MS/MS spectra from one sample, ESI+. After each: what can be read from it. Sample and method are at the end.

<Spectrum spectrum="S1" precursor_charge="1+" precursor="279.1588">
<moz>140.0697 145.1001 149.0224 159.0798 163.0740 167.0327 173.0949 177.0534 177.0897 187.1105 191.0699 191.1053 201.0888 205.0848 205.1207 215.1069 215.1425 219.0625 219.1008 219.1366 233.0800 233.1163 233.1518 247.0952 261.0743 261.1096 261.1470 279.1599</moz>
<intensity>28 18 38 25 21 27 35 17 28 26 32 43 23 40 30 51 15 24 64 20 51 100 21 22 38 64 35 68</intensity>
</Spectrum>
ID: Likely formula C16H22O4 ([M+H]+, ion C16H23O4+). This scan alone may not settle the call. RT 15.5 min.
Peak formulas, by exact mass: 279.1599 C16H23O4+ (precursor) | 261.1470 C16H21O3+ (loss of H2O) | 233.1518 C15H21O2+ (loss of CH2O2) | 233.1163 C14H17O3+ (loss of C2H6O) | 219.1366 C14H19O2+ (loss of C2H4O2) | 219.1008 C13H15O3+ (loss of C3H8O) | 215.1425 C15H19O+ (loss of CH2O2 + H2O) | 215.1069 C14H15O2+ (loss of C2H8O2) | 205.1207 C13H17O2+ (loss of C3H6O2) | 205.0848 C12H13O3+ (loss of C4H10O) | 191.1053 C12H15O2+ (loss of C4H8O2) | 191.0699 C11H11O3+ (loss of C5H12O) | 187.1105 C13H15O+ (loss of C3H8O3) | 177.0897 C11H13O2+ | 177.0534 C10H9O3+ | 173.0949 C12H13O+ | 167.0327 C8H7O4+ | 163.0740 C10H11O2+ | 159.0798 C11H11O+ | 149.0224 C8H5O3+ | 145.1001 C11H13+
Structure candidates for C16H22O4 [M+H]+, most likely first: Dibutyl phthalate, CCCCOC(=O)c1ccccc1C(=O)OCCCC, p=0.14 | Dibutyl terephthalate, CCCCOC(=O)c1ccc(C(=O)OCCCC)cc1, p=0.03 | other, p=0.83

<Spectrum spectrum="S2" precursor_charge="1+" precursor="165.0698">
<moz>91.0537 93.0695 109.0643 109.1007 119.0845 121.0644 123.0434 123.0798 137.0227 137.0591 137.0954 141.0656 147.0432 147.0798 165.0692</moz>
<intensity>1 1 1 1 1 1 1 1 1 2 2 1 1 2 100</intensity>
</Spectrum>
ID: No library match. Formula: undetermined. RT 15.5 min.

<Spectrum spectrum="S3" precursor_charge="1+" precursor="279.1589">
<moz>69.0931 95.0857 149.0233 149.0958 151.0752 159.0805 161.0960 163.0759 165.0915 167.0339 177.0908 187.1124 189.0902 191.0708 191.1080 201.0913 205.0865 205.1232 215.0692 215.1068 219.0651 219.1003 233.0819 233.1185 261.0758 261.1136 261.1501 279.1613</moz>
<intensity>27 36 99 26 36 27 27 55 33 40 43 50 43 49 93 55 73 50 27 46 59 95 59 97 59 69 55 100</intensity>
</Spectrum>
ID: The ion is C16H23O4+. RT 15.7 min.

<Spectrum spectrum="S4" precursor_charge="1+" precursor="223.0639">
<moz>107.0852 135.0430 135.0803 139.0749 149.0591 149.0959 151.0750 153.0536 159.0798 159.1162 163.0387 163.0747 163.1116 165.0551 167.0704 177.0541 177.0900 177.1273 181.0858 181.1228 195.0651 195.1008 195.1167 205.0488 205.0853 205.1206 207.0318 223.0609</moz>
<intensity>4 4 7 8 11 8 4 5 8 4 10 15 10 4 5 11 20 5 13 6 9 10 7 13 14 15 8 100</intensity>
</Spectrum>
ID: Reads as calcium adduct ion (CaC10H15O3+). RT 15.9 min.

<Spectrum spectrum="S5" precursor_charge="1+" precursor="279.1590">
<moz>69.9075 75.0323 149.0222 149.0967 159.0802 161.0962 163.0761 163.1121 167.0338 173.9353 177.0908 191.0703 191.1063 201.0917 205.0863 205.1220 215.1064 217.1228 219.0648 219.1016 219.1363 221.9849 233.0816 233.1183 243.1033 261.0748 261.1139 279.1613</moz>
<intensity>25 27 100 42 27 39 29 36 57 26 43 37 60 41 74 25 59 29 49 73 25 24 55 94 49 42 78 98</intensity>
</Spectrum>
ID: The ion is C16H23O4+. RT 15.9 min.

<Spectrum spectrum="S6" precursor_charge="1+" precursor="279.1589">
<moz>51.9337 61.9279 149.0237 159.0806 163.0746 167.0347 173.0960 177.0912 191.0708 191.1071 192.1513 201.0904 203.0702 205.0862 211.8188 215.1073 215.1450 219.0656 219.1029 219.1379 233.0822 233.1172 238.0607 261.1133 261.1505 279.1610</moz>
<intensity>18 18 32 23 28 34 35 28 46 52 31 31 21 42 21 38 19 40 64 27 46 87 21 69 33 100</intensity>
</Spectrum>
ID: The ion is C16H23O4+. RT 15.9 min.

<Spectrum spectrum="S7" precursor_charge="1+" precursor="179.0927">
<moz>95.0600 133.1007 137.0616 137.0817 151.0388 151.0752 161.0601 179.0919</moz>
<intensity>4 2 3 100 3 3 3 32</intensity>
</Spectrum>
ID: Best ion formula, uncertain: C8H11N4O+. RT 16.0 min.
Peak formulas, by exact mass: 179.0919 C8H11N4O+ (precursor) | 137.0817 C6H9N4+ (loss of C2H2O)

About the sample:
Source given for the study: environmental samples
Mass spectrometer: LTQ Orbitrap Elite
Study design: Marine dissolved organic matter was collected from a pier over a diel cycle in 2022 and profiled by non-targeted LC-MS/MS in positive mode.
Material: seawater dissolved organic matter
Extract: PPL solid-phase extraction
Method: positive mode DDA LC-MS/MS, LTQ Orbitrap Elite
Setting: coastal pier, diel sampling
Dataset: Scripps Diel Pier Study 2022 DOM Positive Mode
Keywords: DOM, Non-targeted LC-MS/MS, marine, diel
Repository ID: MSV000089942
